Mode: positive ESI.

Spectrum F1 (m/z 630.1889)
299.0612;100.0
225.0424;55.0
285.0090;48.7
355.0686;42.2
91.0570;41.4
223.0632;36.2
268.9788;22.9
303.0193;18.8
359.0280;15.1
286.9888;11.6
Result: Reads as siloxane background ion. Retention 22.4 min.

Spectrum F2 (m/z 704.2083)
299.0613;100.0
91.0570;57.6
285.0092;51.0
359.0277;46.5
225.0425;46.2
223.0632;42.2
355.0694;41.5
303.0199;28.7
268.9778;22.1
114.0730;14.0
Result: Reads as siloxane background ion. Retention 23.1 min.

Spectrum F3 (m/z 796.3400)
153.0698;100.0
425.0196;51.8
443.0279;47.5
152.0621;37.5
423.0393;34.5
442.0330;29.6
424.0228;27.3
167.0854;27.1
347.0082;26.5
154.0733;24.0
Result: Fragments with one fitting formula: 167.0854 C13H11+, 153.0698 C12H9+. Retention 23.6 min.

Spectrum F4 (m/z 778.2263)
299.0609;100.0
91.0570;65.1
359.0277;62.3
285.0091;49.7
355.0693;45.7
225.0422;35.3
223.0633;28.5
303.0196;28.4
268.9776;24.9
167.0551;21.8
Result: Reads as siloxane background ion. Retention 23.9 min.

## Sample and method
Source given for the study: environmental samples
MS platform: Q Exactive
Preparation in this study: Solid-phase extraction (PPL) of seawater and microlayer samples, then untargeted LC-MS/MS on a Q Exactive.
Material: dissolved organic matter
Setting: seaspray mesocosm
Extract: solid-phase extraction (PPL)
Dataset: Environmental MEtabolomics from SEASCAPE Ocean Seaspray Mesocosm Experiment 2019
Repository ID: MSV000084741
